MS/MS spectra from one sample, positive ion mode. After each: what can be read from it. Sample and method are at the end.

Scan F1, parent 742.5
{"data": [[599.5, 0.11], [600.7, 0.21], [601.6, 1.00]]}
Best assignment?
Best ion formula, uncertain: C41H77NO8P+. This scan alone may not settle the call. Observed at 2492 s. Collision energy 35.

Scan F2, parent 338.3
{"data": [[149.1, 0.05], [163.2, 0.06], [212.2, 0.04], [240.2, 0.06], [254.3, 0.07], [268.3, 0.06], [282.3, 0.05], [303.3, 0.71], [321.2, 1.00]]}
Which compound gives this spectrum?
Ion formula C22H44NO+; adduct and structure open. This scan alone may not settle the call. Observed at 2494 s. Collision energy 35.

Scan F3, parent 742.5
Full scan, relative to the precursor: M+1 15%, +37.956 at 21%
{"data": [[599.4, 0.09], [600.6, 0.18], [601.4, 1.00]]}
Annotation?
Best ion formula, uncertain: C41H77NO8P+. This scan alone may not settle the call. Observed at 2494 s. Collision energy 35.

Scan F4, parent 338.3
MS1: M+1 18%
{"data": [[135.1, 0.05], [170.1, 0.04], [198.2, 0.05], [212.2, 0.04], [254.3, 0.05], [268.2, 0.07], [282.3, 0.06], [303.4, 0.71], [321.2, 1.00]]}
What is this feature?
Ion formula C22H44NO+; adduct and structure open. This scan alone may not settle the call. Observed at 2495 s. Collision energy 35.

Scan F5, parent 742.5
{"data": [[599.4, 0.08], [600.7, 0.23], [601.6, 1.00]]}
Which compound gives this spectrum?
Best ion formula, uncertain: C41H77NO8P+. This scan alone may not settle the call. Observed at 2496 s. Collision energy 35.

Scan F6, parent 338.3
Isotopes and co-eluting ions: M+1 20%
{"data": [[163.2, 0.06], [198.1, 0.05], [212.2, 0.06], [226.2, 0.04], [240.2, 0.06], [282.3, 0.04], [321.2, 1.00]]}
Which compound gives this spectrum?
Ion formula C22H44NO+; adduct and structure open. This scan alone may not settle the call. Observed at 2497 s. Collision energy 35.

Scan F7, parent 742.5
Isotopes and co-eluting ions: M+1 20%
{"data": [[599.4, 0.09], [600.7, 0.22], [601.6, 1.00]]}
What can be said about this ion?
Best ion formula, uncertain: C41H77NO8P+. This scan alone may not settle the call. Observed at 2499 s. Collision energy 35.

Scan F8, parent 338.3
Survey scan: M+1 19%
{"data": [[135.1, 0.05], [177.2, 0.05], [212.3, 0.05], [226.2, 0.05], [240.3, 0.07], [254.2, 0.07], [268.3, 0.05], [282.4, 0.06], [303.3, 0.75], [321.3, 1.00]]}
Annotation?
Ion formula C22H44NO+; adduct and structure open. This scan alone may not settle the call. Observed at 2499 s. Collision energy 35.

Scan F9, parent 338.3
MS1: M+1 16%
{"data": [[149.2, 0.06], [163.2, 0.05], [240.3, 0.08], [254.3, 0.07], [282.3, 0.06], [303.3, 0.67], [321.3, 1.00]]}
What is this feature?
Ion formula C22H44NO+; adduct and structure open. This scan alone may not settle the call. Observed at 2500 s. Collision energy 35.

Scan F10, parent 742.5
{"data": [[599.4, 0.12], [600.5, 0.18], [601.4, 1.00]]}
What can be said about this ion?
Best ion formula, uncertain: C41H77NO8P+. This scan alone may not settle the call. Observed at 2501 s. Collision energy 35.

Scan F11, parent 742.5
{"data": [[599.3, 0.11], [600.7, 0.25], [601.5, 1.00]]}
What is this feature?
Best ion formula, uncertain: C41H77NO8P+. This scan alone may not settle the call. Observed at 2502 s. Collision energy 35.

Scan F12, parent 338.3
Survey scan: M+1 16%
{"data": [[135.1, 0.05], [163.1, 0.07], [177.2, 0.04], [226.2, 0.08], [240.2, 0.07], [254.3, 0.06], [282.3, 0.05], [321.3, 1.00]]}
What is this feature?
Ion formula C22H44NO+; adduct and structure open. This scan alone may not settle the call. Observed at 2504 s. Collision energy 35.

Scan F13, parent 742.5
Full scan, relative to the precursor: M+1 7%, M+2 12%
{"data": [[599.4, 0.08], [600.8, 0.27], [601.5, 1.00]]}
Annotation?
Best ion formula, uncertain: C41H77NO8P+. Observed at 2504 s. Collision energy 35.

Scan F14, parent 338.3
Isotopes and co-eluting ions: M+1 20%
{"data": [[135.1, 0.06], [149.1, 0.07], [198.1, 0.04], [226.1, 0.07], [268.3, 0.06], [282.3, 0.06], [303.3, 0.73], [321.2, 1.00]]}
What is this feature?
Ion formula C22H44NO+; adduct and structure open. This scan alone may not settle the call. Observed at 2505 s. Collision energy 35.

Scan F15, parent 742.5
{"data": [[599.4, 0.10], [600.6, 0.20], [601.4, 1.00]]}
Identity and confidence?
Best ion formula, uncertain: C41H77NO8P+. This scan alone may not settle the call. Observed at 2506 s. Collision energy 35.

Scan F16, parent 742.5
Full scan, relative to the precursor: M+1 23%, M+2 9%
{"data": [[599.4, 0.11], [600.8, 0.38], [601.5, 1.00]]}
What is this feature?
Best ion formula, uncertain: C41H77NO8P+. This scan alone may not settle the call. Observed at 2507 s. Collision energy 35.

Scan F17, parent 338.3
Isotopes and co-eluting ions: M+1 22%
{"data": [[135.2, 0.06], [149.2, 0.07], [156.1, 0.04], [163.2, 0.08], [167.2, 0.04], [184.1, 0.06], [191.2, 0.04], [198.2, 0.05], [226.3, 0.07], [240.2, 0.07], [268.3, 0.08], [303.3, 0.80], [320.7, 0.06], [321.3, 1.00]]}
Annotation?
Ion formula C22H44NO+; adduct and structure open. This scan alone may not settle the call. Observed at 2509 s. Collision energy 35.

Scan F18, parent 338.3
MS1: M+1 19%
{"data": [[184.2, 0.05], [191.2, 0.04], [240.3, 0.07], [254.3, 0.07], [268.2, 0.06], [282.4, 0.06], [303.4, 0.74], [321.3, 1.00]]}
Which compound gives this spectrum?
Ion formula C22H44NO+; adduct and structure open. This scan alone may not settle the call. Observed at 2510 s. Collision energy 35.

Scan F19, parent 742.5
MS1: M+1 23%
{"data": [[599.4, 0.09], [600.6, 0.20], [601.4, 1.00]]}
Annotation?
Best ion formula, uncertain: C41H77NO8P+. This scan alone may not settle the call. Observed at 2512 s. Collision energy 35.

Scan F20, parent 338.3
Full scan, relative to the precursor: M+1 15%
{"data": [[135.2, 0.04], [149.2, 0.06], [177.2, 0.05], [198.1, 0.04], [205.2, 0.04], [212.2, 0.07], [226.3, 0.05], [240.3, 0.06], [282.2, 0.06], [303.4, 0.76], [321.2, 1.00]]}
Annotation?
Ion formula C22H44NO+; adduct and structure open. This scan alone may not settle the call. Observed at 2512 s. Collision energy 35.

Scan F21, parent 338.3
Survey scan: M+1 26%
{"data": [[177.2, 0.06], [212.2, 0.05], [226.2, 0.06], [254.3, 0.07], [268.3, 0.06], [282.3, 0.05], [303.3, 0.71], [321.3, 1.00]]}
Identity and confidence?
Ion formula C22H44NO+; adduct and structure open. This scan alone may not settle the call. Observed at 2514 s. Collision energy 35.

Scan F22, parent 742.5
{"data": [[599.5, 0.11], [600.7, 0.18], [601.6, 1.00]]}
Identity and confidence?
Best ion formula, uncertain: C41H77NO8P+. This scan alone may not settle the call. Observed at 2515 s. Collision energy 35.

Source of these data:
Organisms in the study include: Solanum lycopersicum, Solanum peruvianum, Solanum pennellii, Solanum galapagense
Acquired on: LTQ-FT (Thermo Fisher Scientific)
This injection: organism: Solanum peruvianum; tissue: fruit; cultivar: LA0372
Study: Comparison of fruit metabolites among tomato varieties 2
